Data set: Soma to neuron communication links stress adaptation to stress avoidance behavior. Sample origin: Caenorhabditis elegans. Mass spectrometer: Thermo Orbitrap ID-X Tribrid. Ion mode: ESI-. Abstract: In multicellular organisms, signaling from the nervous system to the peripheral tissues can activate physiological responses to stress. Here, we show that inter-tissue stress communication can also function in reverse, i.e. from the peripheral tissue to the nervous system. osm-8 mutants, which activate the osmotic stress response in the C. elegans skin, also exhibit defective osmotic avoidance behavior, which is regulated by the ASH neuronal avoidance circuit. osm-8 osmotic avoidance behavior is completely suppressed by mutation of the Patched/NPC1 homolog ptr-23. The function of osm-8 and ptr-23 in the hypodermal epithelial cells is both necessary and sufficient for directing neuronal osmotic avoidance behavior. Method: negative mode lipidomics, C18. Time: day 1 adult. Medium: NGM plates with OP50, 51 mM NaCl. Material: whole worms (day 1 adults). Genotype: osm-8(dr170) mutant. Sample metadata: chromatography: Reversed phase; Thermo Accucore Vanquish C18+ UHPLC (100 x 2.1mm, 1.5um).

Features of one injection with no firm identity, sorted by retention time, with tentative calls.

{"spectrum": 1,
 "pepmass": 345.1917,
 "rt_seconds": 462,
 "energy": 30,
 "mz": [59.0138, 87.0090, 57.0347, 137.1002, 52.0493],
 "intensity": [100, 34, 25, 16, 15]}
Tentative composition C17H29O7-. The spectrum may be mixed.
Fragment ions: m/z 57.0347 C3H5O-; m/z 59.0138 C2H3O2-; m/z 87.0090 C3H3O3-

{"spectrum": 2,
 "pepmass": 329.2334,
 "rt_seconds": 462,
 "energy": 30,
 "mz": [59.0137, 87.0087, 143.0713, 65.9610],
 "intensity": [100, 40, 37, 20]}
Tentative composition C18H33O5-. The spectrum may be mixed.
Fragment ions: m/z 59.0137 C2H3O2-; m/z 87.0087 C3H3O3-; m/z 143.0713 C7H11O3-

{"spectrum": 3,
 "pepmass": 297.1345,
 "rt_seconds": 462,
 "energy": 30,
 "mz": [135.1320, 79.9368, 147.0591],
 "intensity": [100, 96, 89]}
Ion formula C15H21O6-; adduct and structure open. A better scan would help confirm this. The spectrum may be mixed.

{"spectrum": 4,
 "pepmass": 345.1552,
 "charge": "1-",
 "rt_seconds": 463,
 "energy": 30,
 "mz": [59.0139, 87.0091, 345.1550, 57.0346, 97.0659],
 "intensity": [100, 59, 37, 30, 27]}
Tentative composition C16H25O8-.
Fragment ions: m/z 57.0346 C3H5O-; m/z 59.0139 C2H3O2-; m/z 87.0091 C3H3O3-; m/z 97.0659 C6H9O-; m/z 345.1550 C16H25O8- precursor

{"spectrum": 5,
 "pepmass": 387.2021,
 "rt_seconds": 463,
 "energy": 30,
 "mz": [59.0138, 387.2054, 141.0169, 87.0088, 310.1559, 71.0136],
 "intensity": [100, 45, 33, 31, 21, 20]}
Tentative composition C19H31O8-. The spectrum may be mixed.
Fragment ions: m/z 59.0138 C2H3O2-; m/z 71.0136 C3H3O2-; m/z 87.0088 C3H3O3-; m/z 387.2054 C19H31O8- precursor

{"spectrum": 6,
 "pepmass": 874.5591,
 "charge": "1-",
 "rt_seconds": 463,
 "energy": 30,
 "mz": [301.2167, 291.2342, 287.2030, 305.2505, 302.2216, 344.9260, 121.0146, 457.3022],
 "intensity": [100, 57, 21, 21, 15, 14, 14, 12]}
Likely formula C47H78NO8P ([M+CH3COO]-, ion C49H81NO10P-). Likely class: Glycerophospholipids.
Fragment ions: m/z 121.0146 C3H5O5-; m/z 301.2167 C20H29O2-

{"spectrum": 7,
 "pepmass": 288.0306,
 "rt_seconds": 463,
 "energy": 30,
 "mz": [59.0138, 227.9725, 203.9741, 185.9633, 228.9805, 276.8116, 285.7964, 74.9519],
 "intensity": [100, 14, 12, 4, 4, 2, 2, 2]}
Candidate ion formulas, none certain: C11H12Cl2N3O2-, score 0.39. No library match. The spectrum may be mixed.

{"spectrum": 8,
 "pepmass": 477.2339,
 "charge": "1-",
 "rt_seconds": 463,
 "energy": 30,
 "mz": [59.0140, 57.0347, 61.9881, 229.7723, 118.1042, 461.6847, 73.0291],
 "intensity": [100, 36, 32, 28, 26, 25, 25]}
Ion formula C22H37O11-; adduct and structure open. A better scan would help confirm this.
Fragment ions: m/z 57.0347 C3H5O-; m/z 59.0140 C2H3O2-; m/z 73.0291 C3H5O2-

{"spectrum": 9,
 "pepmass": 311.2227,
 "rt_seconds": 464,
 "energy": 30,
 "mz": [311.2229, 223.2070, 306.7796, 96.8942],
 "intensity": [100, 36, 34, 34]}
Tentative composition C18H31O4-. A better scan would help confirm this. The spectrum may be mixed.

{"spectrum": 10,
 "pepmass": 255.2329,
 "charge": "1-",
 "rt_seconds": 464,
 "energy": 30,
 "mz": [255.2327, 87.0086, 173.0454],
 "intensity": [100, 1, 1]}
Tentative composition C16H31O2-. A better scan would help confirm this.

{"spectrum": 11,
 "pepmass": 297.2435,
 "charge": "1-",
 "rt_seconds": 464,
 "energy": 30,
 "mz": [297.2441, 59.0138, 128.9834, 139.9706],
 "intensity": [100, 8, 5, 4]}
Ion formula C18H33O3-; adduct and structure open.

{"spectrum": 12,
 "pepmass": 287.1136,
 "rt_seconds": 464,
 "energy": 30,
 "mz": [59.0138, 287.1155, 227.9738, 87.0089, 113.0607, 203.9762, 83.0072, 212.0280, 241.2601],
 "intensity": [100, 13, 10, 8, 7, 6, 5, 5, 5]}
Tentative composition C13H19O7-. The spectrum may be mixed.
Fragment ions: m/z 59.0138 C2H3O2-; m/z 87.0089 C3H3O3-; m/z 113.0607 C6H9O2-; m/z 287.1155 C13H19O7- precursor

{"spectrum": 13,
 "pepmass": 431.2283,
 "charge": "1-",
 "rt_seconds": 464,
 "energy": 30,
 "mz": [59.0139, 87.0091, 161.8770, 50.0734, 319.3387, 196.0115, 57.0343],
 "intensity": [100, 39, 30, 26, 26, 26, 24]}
Tentative composition C21H35O9-.
Fragment ions: m/z 57.0343 C3H5O-; m/z 59.0139 C2H3O2-; m/z 87.0091 C3H3O3-

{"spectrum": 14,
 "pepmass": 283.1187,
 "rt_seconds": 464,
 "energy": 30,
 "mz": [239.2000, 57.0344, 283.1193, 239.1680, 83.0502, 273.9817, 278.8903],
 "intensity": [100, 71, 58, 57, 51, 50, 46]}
Tentative composition C14H19O6-. A better scan would help confirm this. The spectrum may be mixed.

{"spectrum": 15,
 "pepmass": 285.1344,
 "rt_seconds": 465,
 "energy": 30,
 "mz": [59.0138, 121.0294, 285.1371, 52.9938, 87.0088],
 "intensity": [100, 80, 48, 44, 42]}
Tentative composition C14H21O6-. The spectrum may be mixed.
Fragment ions: m/z 59.0138 C2H3O2-; m/z 87.0088 C3H3O3-; m/z 121.0294 C7H5O2-; m/z 285.1371 C14H21O6- precursor
